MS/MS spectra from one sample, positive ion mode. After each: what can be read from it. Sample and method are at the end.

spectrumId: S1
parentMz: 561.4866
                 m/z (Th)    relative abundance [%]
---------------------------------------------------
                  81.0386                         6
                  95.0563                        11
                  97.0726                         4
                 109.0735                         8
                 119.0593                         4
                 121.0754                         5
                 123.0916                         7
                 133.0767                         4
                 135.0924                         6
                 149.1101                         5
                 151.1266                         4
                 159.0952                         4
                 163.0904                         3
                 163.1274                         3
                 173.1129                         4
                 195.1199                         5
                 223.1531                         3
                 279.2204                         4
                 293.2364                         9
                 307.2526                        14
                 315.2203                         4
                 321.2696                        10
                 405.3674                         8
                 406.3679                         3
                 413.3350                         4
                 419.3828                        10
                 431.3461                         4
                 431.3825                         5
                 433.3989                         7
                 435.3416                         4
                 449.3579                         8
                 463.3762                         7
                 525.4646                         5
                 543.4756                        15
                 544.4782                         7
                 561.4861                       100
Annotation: Precursor loses H2O to 543.4756, 2 H2O to 525.4646. Fragments with one fitting formula: 123.0916 C7H11N2+. No formula scored well. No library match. Eluted at 5.3 min.

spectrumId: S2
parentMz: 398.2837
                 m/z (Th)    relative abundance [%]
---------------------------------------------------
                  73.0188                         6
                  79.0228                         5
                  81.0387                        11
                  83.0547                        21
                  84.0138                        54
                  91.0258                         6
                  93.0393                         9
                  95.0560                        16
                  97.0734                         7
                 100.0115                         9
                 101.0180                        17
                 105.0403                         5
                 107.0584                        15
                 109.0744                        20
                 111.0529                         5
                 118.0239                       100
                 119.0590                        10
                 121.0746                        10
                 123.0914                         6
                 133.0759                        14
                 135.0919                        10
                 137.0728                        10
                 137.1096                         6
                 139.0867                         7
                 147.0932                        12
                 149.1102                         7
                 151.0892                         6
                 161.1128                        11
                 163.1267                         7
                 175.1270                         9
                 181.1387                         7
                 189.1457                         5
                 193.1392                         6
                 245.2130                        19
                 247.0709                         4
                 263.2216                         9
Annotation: Fragments with one fitting formula: 139.0867 C7H11N2O+, 135.0919 C8H11N2+, 133.0759 C8H9N2+, 123.0914 C7H11N2+. No formula scored well. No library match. Eluted at 5.3 min.

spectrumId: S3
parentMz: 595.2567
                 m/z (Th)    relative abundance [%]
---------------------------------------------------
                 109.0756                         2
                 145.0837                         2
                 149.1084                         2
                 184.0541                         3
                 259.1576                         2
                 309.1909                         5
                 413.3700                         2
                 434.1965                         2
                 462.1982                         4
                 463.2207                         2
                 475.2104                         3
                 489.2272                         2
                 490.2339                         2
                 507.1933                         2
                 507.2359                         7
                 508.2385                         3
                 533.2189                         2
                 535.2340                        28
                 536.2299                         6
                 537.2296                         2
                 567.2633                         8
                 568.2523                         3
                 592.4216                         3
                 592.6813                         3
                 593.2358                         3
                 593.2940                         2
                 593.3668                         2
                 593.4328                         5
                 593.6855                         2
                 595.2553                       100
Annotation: Best ion formula, uncertain: C34H35N4O6+. This scan alone may not settle the call. Eluted at 5.7 min.

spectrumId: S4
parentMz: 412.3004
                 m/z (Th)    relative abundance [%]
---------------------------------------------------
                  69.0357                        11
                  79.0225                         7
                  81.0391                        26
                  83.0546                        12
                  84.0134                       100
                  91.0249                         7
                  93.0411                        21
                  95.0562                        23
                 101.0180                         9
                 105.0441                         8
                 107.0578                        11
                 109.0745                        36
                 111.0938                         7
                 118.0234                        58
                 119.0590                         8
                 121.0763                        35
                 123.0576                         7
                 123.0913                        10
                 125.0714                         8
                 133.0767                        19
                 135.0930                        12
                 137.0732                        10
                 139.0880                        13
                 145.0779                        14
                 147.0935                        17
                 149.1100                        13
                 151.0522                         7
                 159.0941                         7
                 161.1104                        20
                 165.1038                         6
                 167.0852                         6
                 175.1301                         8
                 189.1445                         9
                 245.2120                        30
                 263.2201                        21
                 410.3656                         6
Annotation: Fragments with one fitting formula: 123.0913 C7H11N2+, 121.0763 C7H9N2+. No formula scored well. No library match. Eluted at 5.8 min.

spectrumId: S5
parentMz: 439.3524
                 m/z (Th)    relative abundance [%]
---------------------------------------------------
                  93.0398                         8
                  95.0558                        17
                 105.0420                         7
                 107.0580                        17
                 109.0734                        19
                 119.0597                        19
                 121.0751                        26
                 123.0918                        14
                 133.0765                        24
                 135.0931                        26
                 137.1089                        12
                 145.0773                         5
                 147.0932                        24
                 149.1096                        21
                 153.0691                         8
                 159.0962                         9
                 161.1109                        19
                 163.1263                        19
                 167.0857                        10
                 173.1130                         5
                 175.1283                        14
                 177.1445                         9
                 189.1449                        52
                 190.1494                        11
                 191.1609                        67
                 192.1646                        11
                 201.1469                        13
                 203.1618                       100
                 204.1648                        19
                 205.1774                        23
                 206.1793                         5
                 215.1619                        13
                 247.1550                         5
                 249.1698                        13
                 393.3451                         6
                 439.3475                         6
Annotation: Fragments with one fitting formula: 167.0857 C13H11+, 123.0918 C7H11N2+. No formula scored well. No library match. Eluted at 5.9 min.

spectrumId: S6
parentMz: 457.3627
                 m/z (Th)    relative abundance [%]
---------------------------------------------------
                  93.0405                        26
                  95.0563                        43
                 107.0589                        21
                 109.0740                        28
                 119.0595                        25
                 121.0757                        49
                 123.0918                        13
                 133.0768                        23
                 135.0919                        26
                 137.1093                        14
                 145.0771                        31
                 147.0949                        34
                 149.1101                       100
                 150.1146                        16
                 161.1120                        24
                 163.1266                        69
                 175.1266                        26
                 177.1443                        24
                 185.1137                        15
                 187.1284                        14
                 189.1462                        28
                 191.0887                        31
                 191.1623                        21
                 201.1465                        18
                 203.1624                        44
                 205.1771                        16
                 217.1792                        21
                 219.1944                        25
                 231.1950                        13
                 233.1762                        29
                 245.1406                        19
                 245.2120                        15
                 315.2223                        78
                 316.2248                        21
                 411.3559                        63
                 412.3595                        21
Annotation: Precursor loses CH2O2 to 411.3559. Fragments with one fitting formula: 135.0919 C8H11N2+, 123.0918 C7H11N2+, 121.0757 C7H9N2+. No formula scored well. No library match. Eluted at 5.9 min.

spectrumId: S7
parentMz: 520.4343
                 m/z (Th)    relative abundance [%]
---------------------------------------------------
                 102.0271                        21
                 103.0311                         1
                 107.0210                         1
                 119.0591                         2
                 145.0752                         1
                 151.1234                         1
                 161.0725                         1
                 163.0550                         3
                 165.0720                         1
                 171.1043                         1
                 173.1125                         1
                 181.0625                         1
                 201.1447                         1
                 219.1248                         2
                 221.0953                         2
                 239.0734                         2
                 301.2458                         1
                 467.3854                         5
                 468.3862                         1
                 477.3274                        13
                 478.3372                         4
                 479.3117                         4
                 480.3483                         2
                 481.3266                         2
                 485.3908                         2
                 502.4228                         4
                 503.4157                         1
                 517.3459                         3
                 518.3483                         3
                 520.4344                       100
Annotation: Precursor loses H2O to 502.4228. Fragments with one fitting formula: 151.1234 C9H15N2+. No formula scored well. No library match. Eluted at 6.1 min.

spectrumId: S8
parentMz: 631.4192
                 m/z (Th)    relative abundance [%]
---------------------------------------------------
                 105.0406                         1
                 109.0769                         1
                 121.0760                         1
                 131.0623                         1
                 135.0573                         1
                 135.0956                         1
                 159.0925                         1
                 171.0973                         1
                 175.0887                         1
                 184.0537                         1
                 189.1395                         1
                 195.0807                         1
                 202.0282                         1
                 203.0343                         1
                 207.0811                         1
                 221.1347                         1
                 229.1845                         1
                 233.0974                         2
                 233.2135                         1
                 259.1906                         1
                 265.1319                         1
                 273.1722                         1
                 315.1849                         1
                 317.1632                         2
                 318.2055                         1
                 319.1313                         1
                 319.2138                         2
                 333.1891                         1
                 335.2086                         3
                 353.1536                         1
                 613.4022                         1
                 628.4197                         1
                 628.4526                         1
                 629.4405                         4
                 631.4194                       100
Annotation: Best ion formula, uncertain: C35H60NaO8+. This scan alone may not settle the call. Eluted at 6.2 min.

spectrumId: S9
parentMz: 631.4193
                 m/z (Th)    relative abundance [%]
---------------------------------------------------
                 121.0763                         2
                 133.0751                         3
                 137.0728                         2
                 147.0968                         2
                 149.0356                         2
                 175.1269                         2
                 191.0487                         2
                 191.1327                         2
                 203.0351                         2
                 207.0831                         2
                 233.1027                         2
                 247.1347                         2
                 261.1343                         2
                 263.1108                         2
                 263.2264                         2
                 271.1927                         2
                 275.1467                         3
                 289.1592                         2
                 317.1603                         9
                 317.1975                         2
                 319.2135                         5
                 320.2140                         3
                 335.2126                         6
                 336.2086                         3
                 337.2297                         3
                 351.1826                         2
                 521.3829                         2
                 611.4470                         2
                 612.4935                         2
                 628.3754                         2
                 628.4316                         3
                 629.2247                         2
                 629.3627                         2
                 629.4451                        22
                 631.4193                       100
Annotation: Best ion formula, uncertain: C35H60NaO8+. This scan alone may not settle the call. Eluted at 6.2 min.

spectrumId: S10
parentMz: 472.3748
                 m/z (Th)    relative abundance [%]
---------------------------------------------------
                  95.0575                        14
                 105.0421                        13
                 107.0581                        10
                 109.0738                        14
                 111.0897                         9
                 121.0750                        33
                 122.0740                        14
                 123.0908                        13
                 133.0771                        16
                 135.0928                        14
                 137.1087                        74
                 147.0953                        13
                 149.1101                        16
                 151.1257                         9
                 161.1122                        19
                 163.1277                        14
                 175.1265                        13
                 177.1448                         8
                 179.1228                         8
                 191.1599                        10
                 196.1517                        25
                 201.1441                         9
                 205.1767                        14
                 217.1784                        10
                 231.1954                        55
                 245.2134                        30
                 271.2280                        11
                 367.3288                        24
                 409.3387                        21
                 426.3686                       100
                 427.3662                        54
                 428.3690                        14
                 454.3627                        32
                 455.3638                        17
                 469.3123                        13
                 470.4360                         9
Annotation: Precursor loses H2O to 454.3627, CH2O2 to 426.3686. No formula scored well. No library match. Eluted at 6.3 min.

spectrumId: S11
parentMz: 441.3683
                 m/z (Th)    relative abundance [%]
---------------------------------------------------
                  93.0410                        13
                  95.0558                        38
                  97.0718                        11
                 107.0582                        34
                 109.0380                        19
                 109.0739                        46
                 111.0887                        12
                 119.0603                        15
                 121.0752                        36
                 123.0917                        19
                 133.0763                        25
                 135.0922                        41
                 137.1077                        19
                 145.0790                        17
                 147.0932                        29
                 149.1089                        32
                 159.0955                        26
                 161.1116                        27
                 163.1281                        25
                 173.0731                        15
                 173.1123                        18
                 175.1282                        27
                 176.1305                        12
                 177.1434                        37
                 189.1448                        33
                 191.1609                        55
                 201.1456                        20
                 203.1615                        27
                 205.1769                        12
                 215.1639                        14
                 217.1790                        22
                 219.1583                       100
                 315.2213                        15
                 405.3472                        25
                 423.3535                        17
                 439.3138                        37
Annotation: Precursor loses 2 H2O to 405.3472. Fragments with one fitting formula: 137.1077 C8H13N2+, 133.0763 C8H9N2+, 123.0917 C7H11N2+, 119.0603 C7H7N2+. No formula scored well. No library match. Eluted at 6.3 min.

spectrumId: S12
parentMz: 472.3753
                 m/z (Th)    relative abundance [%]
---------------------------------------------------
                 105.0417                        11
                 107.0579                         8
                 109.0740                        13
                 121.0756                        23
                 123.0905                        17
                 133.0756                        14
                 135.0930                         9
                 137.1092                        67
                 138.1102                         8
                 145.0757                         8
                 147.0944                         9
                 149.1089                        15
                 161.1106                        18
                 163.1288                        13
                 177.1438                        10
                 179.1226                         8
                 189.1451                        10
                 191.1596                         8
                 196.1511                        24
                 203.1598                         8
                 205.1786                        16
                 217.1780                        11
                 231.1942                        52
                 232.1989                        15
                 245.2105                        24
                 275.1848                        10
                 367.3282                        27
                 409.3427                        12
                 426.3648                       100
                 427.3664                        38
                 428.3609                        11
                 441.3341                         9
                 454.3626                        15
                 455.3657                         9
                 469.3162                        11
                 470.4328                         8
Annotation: Fragments with one fitting formula: 145.0757 C9H9N2+, 133.0756 C8H9N2+, 121.0756 C7H9N2+. No formula scored well. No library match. Eluted at 6.3 min.

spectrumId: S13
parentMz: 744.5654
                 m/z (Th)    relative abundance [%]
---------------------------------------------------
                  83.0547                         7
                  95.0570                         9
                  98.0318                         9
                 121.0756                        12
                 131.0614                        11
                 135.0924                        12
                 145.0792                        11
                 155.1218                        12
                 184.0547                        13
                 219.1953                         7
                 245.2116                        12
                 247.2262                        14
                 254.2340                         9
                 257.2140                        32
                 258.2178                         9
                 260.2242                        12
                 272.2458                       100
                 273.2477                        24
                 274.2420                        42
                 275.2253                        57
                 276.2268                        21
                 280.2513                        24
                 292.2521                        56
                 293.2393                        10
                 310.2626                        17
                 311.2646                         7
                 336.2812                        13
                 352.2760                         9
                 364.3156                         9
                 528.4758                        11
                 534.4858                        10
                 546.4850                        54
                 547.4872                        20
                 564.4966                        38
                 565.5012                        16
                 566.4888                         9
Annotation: Best ion formula, uncertain: C41H78NO10+. Eluted at 6.3 min.

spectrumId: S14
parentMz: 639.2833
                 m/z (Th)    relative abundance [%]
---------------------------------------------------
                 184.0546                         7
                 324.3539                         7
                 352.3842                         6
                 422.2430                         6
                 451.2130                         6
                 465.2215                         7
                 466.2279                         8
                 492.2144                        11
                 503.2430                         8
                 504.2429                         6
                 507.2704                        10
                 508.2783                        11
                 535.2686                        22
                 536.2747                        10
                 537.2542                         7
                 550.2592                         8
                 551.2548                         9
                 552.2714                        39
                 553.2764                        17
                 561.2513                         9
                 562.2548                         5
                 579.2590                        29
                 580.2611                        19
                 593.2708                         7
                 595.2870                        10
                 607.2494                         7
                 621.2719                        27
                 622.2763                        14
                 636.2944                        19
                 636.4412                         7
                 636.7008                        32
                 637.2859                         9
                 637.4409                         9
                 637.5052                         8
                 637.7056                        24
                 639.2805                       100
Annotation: Ion C36H39N4O7+, likely [M+H]+ of C36H38N4O7; structure open. Eluted at 6.4 min.

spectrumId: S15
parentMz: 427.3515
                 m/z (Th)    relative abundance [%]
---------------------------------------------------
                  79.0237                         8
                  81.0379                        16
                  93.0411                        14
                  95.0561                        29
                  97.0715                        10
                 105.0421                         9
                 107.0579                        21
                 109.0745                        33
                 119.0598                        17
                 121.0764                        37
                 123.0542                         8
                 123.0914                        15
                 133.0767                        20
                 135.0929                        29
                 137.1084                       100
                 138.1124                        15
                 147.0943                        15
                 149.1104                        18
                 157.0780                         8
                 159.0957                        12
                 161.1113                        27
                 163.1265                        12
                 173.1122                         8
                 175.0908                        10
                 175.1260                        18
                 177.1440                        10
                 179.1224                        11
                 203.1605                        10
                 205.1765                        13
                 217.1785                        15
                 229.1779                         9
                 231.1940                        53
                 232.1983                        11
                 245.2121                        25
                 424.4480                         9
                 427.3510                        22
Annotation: Fragments with one fitting formula: 123.0914 C7H11N2+, 121.0764 C7H9N2+. No formula scored well. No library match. Eluted at 6.4 min.

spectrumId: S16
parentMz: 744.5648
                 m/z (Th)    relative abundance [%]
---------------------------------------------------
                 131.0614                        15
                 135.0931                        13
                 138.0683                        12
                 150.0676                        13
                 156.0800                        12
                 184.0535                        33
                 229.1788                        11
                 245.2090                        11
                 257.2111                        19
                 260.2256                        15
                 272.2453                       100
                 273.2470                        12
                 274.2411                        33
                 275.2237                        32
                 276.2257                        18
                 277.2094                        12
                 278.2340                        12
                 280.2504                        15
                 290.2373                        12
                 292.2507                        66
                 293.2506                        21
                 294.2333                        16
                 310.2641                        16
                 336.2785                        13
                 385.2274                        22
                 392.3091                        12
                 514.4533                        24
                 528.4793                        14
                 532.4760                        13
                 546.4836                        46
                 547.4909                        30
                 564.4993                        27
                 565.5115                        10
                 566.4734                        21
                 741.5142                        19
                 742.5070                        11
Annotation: Precursor loses C6H12O6 to 564.4993. No formula scored well. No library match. Eluted at 6.4 min.

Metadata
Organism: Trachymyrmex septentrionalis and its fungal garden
Instrument: impact HD
Sample: latitude and longitude as deposited: 39.87 N, 74.53 W; extract: dichloromethane:methanol 2:1; material: fungus garden
Dataset: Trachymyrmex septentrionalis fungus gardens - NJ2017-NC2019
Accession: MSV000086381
